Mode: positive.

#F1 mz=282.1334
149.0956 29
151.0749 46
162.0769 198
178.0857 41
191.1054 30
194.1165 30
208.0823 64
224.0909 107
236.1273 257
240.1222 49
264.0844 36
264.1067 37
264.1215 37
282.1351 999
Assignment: Losses from the precursor: H2O to 264.1215, C2H2O to 240.1222, CH2O2 to 236.1273. Small ions: 162.0769 C7H8N5+, 151.0749 C9H11O2+, 149.0956 C10H13O+. No formula scored well. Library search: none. It comes off at 1.5 min.

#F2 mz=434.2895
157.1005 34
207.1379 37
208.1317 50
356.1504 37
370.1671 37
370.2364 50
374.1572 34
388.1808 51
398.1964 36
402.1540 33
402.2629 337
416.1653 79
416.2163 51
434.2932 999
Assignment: Small ions: 157.1005 C12H13+. Formula candidates: C25H40NO5+ (score 0.15, explains 36%). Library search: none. It comes off at 5.1 min.

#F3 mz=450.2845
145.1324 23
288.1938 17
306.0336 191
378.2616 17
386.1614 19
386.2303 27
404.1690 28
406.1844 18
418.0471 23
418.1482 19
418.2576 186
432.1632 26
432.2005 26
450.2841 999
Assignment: Tentative composition C25H40NO6+. It comes off at 5.3 min.

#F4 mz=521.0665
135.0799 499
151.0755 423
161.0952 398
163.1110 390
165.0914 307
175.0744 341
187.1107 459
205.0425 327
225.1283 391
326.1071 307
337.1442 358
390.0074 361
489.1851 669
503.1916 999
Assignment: Small ions: 163.1110 C11H15O+, 135.0799 C9H11O+. No formula scored well. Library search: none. It comes off at 5.6 min.

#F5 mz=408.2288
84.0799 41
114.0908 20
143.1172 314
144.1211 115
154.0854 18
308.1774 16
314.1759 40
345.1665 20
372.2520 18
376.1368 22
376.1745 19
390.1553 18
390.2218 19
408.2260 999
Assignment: Small ions: 154.0854 C8H12NO2+, 143.1172 C7H15N2O+, 114.0908 C6H12NO+, 84.0799 C5H10N+. No formula scored well. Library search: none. It comes off at 6.2 min.

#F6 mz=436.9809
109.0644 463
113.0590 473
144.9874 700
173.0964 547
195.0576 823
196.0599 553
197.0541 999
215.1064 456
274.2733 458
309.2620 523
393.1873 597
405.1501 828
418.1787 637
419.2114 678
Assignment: Small ions: 113.0590 C6H9O2+, 109.0644 C7H9O+. No formula scored well. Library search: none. It comes off at 6.4 min.

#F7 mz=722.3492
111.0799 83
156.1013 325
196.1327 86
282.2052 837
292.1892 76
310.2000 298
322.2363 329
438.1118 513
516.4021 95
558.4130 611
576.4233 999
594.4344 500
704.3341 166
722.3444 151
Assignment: Losses from the precursor: H2O to 704.3341. Small ions: 156.1013 C8H14NO2+, 111.0799 C7H11O+. No formula scored well. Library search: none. It comes off at 9.0 min.

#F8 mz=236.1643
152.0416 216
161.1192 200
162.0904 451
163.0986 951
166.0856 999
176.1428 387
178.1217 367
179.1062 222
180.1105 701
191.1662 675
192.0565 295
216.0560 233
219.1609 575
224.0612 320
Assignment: Losses from the precursor: C2H4O2 to 176.1428. Small ions: 166.0856 C9H12NO2+. No formula scored well. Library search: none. It comes off at 9.6 min.

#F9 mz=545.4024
57.0701 21 C4H9+
71.0852 45 C5H11+
85.1008 41 C6H13+
89.0592 124
124.9994 210
133.0854 115
169.0255 184
177.1120 43
213.0514 50
231.0617 27
257.0780 46
275.0876 25
363.1402 102
545.4016 999 C28H58NaO8+ (precursor)
Assignment: C28H58NaO8+; most likely C28H58O8 as [M+Na]+. No structure assigned. This ion alone may not settle the call. (p = 0.78). It comes off at 10.7 min.

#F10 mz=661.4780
279.0593 78 C8H17NaO7P+
399.3064 327 C21H44NaO5+
479.2725 999 C21H45NaO8P+ (loss of C13H26)
480.2754 97
661.4748 351 C34H71NaO8P+ (precursor)
Assignment: C34H71NaO8P+; most likely C34H71O8P as [M+Na]+. No structure assigned. This ion alone may not settle the call. (p = 0.72). It comes off at 11.2 min.

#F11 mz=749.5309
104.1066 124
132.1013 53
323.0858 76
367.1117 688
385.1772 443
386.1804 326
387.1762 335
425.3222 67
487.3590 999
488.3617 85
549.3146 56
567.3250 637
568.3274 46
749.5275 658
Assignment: Small ions: 132.1013 C6H14NO2+, 104.1066 C5H14NO+. No formula scored well. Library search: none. It comes off at 11.4 min.

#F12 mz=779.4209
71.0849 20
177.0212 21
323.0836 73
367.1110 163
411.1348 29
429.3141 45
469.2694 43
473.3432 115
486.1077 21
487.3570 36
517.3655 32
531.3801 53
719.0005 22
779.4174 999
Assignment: Small ions: 71.0849 C5H11+. No formula scored well. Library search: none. It comes off at 11.8 min.

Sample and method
Source given for the study: environmental samples
Acquired on: LTQ Orbitrap Elite
This injection: material: seawater or river water, PPL solid-phase extract
Dataset: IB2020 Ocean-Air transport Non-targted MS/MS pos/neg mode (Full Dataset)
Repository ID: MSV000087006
